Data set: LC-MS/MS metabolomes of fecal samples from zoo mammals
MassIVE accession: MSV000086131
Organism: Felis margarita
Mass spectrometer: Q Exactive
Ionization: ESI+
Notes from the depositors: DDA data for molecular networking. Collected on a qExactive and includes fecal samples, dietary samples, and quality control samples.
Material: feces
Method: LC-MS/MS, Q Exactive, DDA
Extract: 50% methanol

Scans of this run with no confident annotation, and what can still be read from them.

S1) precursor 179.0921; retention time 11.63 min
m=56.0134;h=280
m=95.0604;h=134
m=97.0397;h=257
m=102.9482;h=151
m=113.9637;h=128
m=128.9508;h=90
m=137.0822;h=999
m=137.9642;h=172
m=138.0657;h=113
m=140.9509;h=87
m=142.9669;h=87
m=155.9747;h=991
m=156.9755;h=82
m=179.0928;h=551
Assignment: Likely inorganic or metal-containing ion. A better scan would help confirm this. Confidence 0.78.

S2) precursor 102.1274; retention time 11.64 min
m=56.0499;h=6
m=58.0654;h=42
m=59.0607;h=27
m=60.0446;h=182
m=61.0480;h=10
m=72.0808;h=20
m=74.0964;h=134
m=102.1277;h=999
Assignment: Composition C6H16N+; not identified further.

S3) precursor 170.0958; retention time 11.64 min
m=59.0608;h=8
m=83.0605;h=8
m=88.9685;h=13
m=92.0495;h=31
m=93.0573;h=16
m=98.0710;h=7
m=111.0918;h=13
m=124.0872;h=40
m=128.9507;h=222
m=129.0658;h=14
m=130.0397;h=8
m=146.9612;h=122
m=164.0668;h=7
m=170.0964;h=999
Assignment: Composition C12H12N+; not identified further.

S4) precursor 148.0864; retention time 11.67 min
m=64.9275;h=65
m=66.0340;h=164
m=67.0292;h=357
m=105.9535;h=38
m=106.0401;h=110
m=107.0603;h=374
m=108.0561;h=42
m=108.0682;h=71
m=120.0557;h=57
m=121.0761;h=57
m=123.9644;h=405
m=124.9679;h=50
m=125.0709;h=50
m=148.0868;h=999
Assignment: Composition C8H10N3+; not identified further. Confidence 0.93.
Peak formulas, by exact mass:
  66.0340 C4H4N+ loss of C4H6N2
  67.0292 C3H3N2+ loss of C5H7N
  106.0401 C5H4N3+ loss of C3H6
  107.0603 C6H7N2+ loss of C2H3N
  108.0561 C5H6N3+ loss of C3H4
  108.0682 C6H8N2+•
  120.0557 C6H6N3+ loss of C2H4
  121.0761 C7H9N2+ loss of HCN
  148.0868 C8H10N3+ (precursor)

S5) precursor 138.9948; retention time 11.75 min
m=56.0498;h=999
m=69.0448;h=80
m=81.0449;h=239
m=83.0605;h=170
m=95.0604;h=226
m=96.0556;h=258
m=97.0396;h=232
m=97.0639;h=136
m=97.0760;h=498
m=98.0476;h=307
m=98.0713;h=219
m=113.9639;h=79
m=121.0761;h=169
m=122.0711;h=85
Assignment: Likely inorganic or metal-containing ion. A better scan would help confirm this. Confidence 0.78.

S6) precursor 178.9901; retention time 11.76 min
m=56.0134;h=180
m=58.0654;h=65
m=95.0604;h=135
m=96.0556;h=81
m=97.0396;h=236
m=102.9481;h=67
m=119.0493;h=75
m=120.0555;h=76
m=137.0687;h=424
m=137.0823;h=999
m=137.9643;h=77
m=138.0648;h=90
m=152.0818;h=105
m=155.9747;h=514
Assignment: Not annotated.

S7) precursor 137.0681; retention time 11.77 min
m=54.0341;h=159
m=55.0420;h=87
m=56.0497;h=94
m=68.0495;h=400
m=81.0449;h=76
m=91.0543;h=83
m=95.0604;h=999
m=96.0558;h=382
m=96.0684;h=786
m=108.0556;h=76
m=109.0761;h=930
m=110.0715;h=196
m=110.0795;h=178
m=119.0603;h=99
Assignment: By mass alone: 108.0556 C5H6N3+, 96.0558 C4H6N3+, 95.0604 C5H7N2+, 81.0449 C4H5N2+, 68.0495 C4H6N+, 56.0497 C3H6N+, 54.0341 C3H4N+.

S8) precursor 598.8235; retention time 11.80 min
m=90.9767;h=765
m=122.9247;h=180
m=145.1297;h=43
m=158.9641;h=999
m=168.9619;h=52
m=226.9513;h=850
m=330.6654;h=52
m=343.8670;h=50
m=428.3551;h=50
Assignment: Likely inorganic or metal-containing ion. A better scan would help confirm this. Confidence 0.57.

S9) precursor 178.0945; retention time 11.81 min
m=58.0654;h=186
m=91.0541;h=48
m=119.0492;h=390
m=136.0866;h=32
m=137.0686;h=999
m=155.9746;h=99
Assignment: Best ion formula, uncertain: C7H13N3NaO+. A better scan would help confirm this. Confidence 0.72.
Peak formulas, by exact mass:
  58.0654 C3H8N+
  137.0686 C5H10N2NaO+ loss of C2H3N

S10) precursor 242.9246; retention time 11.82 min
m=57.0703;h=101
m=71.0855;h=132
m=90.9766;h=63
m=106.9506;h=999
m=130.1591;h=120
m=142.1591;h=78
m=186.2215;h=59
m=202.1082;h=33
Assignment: Reads as salt cluster ion (C3HO4F3Na2K+). Confidence 0.97.

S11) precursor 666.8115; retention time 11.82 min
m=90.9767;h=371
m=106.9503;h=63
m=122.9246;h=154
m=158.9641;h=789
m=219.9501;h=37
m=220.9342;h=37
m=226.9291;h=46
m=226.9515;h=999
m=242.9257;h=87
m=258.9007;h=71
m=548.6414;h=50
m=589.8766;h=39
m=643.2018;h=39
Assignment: Likely inorganic or metal-containing ion. Confidence 0.80.

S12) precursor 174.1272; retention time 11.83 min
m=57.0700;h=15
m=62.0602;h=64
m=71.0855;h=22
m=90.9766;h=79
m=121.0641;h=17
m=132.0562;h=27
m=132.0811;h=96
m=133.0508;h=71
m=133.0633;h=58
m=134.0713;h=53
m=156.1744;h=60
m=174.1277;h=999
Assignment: Best ion formula, uncertain: C12H16N+.

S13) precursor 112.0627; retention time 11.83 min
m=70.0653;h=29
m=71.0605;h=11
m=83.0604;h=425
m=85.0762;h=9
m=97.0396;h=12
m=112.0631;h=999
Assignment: By mass alone: 83.0604 C4H7N2+, 70.0653 C4H8N+.

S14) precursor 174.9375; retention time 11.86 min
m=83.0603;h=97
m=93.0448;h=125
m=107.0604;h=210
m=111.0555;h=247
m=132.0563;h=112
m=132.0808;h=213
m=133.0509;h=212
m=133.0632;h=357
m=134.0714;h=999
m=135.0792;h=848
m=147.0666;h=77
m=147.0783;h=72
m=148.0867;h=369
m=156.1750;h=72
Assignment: No confident match or formula.

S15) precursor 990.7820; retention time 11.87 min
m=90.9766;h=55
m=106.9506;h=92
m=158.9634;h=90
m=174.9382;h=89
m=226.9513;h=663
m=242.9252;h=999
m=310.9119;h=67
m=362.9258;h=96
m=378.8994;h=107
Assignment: Reads as salt cluster ion (C14H14O28Na14K+). Confidence 0.79.

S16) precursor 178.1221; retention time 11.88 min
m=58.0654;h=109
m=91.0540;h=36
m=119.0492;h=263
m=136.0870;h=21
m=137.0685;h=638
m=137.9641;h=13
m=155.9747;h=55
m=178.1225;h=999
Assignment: C11H16NO+; most likely C11H16NO as [M]+. No structure assigned.

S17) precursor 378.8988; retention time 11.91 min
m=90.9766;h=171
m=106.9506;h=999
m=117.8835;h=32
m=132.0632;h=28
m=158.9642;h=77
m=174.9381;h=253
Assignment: Likely inorganic or metal-containing ion. Confidence 0.80.

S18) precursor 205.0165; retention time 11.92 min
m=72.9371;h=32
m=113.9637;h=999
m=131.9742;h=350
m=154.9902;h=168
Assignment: Likely inorganic or metal-containing ion. Confidence 0.80.

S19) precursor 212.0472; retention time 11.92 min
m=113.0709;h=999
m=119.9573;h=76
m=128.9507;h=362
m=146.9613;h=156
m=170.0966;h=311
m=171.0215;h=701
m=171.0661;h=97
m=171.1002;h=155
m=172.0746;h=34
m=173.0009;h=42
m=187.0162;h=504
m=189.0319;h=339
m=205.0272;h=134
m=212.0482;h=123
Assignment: Reads as iron adduct ion (FeC7H14N3O+). Confidence 0.94.

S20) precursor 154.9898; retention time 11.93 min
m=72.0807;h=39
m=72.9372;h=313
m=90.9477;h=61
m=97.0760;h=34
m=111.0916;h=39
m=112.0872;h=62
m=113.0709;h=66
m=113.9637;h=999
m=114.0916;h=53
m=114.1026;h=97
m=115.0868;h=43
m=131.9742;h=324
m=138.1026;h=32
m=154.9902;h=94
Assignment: Reads as iron adduct ion (FeC4H7N2O+). Confidence 0.91.

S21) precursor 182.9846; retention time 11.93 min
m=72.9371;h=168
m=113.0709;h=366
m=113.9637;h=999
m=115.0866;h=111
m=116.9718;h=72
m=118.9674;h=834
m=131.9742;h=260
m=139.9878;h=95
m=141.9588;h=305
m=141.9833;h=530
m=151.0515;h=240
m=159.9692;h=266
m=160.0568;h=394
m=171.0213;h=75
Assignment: Likely inorganic or metal-containing ion. Confidence 0.80.

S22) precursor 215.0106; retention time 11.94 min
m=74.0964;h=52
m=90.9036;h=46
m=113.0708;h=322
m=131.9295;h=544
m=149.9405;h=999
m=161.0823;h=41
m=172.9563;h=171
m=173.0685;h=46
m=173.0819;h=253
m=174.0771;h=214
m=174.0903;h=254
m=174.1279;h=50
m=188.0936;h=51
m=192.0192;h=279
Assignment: Likely inorganic or metal-containing ion. Confidence 0.80.

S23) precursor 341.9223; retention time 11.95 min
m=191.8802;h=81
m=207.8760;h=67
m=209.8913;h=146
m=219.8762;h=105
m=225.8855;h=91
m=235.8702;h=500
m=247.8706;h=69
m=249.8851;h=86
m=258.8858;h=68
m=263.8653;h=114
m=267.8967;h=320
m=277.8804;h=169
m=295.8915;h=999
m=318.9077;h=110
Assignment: Likely inorganic or metal-containing ion. Confidence 0.80.

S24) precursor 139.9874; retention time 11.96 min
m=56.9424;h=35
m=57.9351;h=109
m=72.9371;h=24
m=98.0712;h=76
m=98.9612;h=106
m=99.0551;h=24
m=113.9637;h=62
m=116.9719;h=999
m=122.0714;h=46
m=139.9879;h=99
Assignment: Reads as nickel adduct ion (NiC4H6N2+). Confidence 0.60.

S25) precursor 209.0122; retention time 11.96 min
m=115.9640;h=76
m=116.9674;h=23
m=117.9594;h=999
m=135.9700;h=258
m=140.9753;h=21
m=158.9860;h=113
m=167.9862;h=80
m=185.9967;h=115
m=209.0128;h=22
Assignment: Likely inorganic or metal-containing ion. Confidence 0.80.

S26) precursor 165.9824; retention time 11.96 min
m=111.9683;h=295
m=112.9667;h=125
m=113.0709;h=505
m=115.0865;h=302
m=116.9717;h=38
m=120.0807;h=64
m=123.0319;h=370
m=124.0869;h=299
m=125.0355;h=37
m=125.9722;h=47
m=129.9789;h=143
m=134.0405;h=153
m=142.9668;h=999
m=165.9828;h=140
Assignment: Likely inorganic or metal-containing ion. A better scan would help confirm this. Confidence 0.78.

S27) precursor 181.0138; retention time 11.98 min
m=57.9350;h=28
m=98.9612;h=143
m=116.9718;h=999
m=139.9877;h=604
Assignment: Likely inorganic or metal-containing ion. Confidence 0.80.

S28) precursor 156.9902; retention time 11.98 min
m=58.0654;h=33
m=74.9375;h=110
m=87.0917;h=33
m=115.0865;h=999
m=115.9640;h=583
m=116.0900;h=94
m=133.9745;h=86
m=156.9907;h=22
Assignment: Likely inorganic or metal-containing ion. A better scan would help confirm this. Confidence 0.78.

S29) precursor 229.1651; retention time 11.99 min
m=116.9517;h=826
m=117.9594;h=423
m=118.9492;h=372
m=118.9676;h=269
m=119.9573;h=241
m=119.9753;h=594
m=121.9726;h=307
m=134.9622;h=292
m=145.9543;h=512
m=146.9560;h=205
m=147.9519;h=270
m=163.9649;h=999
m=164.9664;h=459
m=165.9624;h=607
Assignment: Likely inorganic or metal-containing ion. Confidence 0.80.
